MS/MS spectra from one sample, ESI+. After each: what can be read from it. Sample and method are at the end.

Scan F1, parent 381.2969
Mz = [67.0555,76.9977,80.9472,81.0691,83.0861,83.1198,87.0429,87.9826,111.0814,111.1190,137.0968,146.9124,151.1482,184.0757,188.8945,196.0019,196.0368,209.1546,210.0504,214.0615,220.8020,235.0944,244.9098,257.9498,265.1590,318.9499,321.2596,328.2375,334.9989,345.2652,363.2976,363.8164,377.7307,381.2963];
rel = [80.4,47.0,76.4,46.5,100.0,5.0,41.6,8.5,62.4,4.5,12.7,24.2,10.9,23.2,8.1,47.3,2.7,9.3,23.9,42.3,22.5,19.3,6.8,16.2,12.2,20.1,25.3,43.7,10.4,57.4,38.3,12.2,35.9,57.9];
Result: Fragments with one fitting formula: 151.1482 C11H19+, 87.0429 C4H7O2+, 83.0861 C6H11+, 81.0691 C6H9+.

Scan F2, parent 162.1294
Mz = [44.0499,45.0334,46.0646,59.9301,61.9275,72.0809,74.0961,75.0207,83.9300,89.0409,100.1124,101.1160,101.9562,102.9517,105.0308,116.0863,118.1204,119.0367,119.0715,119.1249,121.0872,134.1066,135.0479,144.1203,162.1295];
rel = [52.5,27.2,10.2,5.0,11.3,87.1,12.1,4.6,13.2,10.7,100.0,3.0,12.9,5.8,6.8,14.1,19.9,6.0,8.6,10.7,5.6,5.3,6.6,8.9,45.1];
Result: Precursor loses C2H6O to 116.0863. Fragments with one fitting formula: 100.1124 C6H14N+, 74.0961 C4H12N+, 72.0809 C4H10N+, 46.0646 C2H8N+, 44.0499 C2H6N+.

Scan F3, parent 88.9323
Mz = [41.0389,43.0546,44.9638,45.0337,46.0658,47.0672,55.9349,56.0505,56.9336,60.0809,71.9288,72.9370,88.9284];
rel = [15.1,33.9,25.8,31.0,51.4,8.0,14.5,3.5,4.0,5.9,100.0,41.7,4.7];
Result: Likely iron adduct ion: FeHO2+. Estimated probability 0.97.

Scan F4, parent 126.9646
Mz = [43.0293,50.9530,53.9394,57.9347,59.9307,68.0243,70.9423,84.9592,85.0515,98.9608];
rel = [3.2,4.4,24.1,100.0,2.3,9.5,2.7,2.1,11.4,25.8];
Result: Likely inorganic or metal-containing ion. Estimated probability 0.80.

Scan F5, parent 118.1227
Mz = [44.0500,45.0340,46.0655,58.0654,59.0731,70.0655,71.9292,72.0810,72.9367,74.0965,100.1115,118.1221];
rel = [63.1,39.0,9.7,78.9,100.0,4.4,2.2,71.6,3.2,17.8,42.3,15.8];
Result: Fragment formulas: 100.1115 C6H14N+, 72.0810 C4H10N+, 58.0654 C3H8N+, 44.0500 C2H6N+. [M+H]+ of C6H15NO, probably N,N-Diethylethanolamine, CCN(CC)CCO. Estimated probability 0.80.
Candidates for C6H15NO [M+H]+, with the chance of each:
  N,N-Diethylethanolamine, CCN(CC)CCO: 80%
  not listed: 20%

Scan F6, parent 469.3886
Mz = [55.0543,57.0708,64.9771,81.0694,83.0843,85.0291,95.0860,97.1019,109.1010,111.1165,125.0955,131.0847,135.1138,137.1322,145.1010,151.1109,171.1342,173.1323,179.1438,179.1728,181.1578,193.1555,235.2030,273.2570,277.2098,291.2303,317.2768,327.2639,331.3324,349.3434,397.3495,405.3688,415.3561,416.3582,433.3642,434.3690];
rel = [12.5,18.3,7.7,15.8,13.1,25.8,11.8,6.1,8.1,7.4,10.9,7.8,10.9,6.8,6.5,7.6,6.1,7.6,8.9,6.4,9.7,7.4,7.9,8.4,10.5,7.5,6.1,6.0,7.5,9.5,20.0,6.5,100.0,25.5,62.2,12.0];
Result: Main product ions: 433.3642 C28H49O3+, 415.3561 C28H47O2+, 85.0291 C4H5O2+, 83.0843 C6H11+, 81.0694 C6H9+, 55.0543 C4H7+. Best ion formula, uncertain: C28H53O5+. Estimated probability 0.56.

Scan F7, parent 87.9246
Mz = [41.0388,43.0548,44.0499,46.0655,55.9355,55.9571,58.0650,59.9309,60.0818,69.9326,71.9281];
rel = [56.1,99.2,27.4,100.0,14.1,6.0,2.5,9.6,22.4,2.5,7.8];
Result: No confident match or formula.

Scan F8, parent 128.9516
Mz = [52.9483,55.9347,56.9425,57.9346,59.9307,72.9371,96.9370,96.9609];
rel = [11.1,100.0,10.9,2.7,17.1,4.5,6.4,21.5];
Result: Likely inorganic or metal-containing ion. Estimated probability 0.80.

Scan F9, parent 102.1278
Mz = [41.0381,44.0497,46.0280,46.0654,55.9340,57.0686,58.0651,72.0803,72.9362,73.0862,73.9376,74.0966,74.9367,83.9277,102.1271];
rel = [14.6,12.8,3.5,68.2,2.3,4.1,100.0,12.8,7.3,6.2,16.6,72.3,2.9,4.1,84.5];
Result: Assigned ions: 74.0966 C4H12N+, 58.0651 C3H8N+, 46.0654 C2H8N+, 41.0381 C3H5+. [M+H]+ of C6H15N, probably Triethylamine, CCN(CC)CC. Estimated probability 0.80.
Candidates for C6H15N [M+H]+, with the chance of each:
  Triethylamine, CCN(CC)CC: 80%
  not listed: 20%

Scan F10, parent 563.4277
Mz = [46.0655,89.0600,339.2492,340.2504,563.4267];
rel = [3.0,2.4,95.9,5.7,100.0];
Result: Best ion formula, uncertain: C32H60NaO6+. Estimated probability 0.59.

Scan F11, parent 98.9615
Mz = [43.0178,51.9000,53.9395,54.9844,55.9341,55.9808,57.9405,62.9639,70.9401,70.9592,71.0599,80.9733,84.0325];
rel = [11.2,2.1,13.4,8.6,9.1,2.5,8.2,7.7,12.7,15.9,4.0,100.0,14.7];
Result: Likely inorganic or metal-containing ion. Estimated probability 0.80.

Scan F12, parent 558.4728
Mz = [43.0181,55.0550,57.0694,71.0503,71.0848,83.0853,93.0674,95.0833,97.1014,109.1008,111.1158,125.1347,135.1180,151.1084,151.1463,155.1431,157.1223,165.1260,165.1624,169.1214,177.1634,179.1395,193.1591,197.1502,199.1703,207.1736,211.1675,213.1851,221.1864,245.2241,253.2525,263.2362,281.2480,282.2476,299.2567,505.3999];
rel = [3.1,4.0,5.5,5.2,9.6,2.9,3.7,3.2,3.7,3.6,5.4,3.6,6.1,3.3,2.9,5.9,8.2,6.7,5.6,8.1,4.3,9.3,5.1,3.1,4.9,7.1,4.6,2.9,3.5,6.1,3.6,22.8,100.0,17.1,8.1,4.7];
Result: Likely formula C32H60O6 ([M+NH4]+, ion C32H64NO6+). Estimated probability 0.75.

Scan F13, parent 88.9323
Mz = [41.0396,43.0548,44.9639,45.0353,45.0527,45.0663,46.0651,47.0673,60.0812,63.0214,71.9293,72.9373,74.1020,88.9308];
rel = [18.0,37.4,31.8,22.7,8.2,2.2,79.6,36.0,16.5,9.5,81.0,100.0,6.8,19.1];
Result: Likely iron adduct ion: FeHO2+. Estimated probability 0.97.

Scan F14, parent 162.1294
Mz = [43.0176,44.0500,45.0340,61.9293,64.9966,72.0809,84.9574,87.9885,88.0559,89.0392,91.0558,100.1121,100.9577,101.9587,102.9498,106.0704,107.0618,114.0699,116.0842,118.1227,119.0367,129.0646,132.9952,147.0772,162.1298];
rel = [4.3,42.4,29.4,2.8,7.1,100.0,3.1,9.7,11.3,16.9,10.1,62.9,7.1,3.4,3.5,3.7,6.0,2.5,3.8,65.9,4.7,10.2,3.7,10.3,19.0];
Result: Fragments with one fitting formula: 100.1121 C6H14N+, 89.0392 C7H5+, 72.0809 C4H10N+, 44.0500 C2H6N+.

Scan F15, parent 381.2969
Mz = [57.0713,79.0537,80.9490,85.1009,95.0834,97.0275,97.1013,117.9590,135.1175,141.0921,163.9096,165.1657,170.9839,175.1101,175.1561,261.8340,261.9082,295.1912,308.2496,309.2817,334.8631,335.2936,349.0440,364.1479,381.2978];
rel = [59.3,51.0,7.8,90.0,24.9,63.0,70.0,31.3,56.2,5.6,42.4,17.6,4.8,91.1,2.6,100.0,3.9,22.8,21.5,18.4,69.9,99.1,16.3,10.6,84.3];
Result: Best ion formula, uncertain: C21H42NaO4+. A better scan would help confirm this.

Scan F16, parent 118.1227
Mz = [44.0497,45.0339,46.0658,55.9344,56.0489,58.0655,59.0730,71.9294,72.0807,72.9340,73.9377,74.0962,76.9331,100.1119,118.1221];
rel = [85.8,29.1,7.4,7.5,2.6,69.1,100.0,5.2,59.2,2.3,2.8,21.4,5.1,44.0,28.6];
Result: [M+H]+ of C6H15NO, probably N,N-Diethylethanolamine, CCN(CC)CCO. Estimated probability 0.80.
Candidates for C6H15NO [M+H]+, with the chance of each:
  N,N-Diethylethanolamine, CCN(CC)CCO: 80%
  not listed: 20%

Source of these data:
Sample origin: Homo sapiens
Mass spectrometer: 6545 Q-TOF LC/MS
Project: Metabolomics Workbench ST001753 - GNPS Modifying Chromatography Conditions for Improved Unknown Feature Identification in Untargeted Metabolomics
